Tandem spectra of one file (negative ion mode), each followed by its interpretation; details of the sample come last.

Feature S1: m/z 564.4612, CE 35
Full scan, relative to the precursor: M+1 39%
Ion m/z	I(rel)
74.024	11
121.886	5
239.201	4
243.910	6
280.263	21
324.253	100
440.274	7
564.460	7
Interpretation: Ion C34H62NO5-, likely [M-H]- of C34H63NO5; structure open. (p = 0.85). Retention 4.6 min.
Ranked candidates for C34H63NO5 [M-H]-: CCCCCC=CCCCCCCCC(=O)OC(CCCCCCCC)CCCCCCCC(=O)NCC(=O)O, p=0.43; CC(C)CCCCCCCC=CCCC(=O)OC(CCCCCCCCCCCC(C)C)CC(=O)NCC(=O)O, p=0.33; none of these, p=0.24
Assigned peaks: 74.024: C2H4NO2-; 239.201: C15H27O2-; 280.263: C18H34NO-; 324.253: C19H34NO3-; 564.460: precursor

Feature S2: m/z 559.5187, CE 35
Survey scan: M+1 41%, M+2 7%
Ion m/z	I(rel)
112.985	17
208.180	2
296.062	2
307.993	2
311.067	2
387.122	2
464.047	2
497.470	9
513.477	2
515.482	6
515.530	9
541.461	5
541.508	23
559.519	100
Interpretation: Likely inorganic or metal-containing ion. (p = 0.80). Retention 4.7 min.

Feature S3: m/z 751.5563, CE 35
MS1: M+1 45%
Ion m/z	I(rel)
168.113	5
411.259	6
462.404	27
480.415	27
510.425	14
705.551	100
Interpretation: Ion formula probably C41H75N4O8-. (p = 0.55). Retention 5.1 min.
Assigned peaks: 168.113: C8H14N3O-; 411.259: C20H35N4O5-; 462.404: C28H52N3O2-; 480.415: C28H54N3O3-; 510.425: C29H56N3O4-; 705.551: C40H73N4O6-

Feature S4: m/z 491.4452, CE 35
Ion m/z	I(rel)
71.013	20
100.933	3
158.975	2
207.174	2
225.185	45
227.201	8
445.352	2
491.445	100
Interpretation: Ion formula probably C32H59O3-. (p = 0.64) The spectrum may be mixed. Retention 5.3 min.
Ranked candidates for C32H60O3 [M-H]-: CCCCC=CCCCCCCCC(=O)OCCCCCCCCC=CCC(O)CCCCCC (in silico), p=0.10; 14-hydroxytetradecyl (9Z,12Z)-octadeca-9,12-dienoate, CCCCCC=CCC=CCCCCCCCC(=O)OCCCCCCCCCCCCCCO, p=0.08; [(Z)-tetradec-9-enoyl] octadecanoate, CCCCC=CCCCCCCCC(=O)OC(=O)CCCCCCCCCCCCCCCCC, p=0.05; none of these, p=0.77
Assigned peaks: 71.013: C3H3O2-; 207.174: C14H23O-; 225.185: C14H25O2-; 227.201: C14H27O2-; 491.445: precursor

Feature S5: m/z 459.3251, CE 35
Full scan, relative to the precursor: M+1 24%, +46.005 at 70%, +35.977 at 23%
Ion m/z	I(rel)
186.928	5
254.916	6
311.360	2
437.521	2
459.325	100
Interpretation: Ion formula probably C32H43O2-. This ion alone may not settle the call. Retention 5.3 min.

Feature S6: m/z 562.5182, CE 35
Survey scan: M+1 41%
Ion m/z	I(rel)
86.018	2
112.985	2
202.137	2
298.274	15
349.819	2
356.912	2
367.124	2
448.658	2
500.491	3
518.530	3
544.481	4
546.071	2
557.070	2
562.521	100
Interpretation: Ranked ion formulas (unconfirmed): C36H68NO3-, score 0.36. Retention 4.6 min.

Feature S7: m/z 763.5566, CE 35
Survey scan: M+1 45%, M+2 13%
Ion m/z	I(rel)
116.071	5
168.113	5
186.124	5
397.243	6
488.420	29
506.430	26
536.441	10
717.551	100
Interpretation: The ion is C40H80N2O9P-. This scan alone may not settle the call. (p = 0.92). Retention 5.0 min.
Assigned peaks: 116.071: C5H10NO2-; 488.420: C28H59NO3P-; 506.430: C28H61NO4P-; 536.441: C29H63NO5P-; 717.551: C39H78N2O7P-

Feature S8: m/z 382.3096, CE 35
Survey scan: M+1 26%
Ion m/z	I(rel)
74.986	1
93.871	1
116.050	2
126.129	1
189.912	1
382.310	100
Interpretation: Ion formula probably C26H40NO-. This scan alone may not settle the call. Retention 4.7 min.

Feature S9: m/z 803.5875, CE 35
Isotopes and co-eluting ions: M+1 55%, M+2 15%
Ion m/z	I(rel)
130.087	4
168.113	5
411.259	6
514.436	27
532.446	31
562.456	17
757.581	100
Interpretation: Precursor loses CH2O2 to 757.581. Retention 5.3 min.

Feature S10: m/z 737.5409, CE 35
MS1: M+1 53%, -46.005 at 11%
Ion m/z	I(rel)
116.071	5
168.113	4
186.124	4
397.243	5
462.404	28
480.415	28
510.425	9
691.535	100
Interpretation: Ion formula probably C40H73N4O8-. (p = 0.81). Retention 4.9 min.
Assigned peaks: 116.071: C5H10NO2-; 168.113: C8H14N3O-; 186.124: C8H16N3O2-; 397.243: C19H33N4O5-; 462.404: C28H52N3O2-; 480.415: C28H54N3O3-; 510.425: C29H56N3O4-; 691.535: C39H71N4O6-

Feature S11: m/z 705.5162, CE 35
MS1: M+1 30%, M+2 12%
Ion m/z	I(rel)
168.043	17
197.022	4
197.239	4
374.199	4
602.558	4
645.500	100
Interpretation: Ion formula probably C37H74N2O8P-. Retention 4.7 min.

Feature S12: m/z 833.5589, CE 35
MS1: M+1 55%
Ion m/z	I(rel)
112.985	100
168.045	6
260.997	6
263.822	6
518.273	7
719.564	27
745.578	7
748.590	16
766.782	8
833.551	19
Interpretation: Ion formula probably C43H78N4NaO10-. This ion alone may not settle the call. (p = 0.70). Retention 5.4 min.
Assigned peaks: 112.985: C2H2NaO4-; 168.045: C11H6NO-; 260.997: C5H6N2NaO9-; 745.578: C41H78N4NaO6-; 833.551: precursor

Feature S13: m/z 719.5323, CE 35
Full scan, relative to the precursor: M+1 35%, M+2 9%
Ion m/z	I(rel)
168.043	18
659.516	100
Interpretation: Ion formula probably C38H76N2O8P-. Retention 5.3 min.

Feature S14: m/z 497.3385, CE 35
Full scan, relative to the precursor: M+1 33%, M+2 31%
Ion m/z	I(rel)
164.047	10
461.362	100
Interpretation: Ion formula probably C29H50ClO4-. (p = 0.66). Retention 4.9 min.
Assigned peaks: 461.362: C29H49O4-

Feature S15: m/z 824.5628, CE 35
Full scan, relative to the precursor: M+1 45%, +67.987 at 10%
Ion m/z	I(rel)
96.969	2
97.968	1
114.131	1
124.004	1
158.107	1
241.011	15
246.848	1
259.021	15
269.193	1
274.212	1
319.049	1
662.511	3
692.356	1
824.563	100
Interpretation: A weak lead: PI-Cer 36:0;O3, C42H84NO12P, [M-H]-. (p = 0.63). Retention 5.0 min.
Assigned peaks: 96.969: H2O4P-; 241.011: C6H10O8P-; 259.021: C6H12O9P-; 662.511: C36H73NO7P-; 824.563: precursor

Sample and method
Source: Homo sapiens
Mass spectrometer: Obitrap ID-X Tribrid
Sample: clinical group: deceased body donor; time: 872 days post-mortem; decomposition stage: Skeletonised; method: HILIC, negative ESI, metabolomics; material: tibial bone
Title: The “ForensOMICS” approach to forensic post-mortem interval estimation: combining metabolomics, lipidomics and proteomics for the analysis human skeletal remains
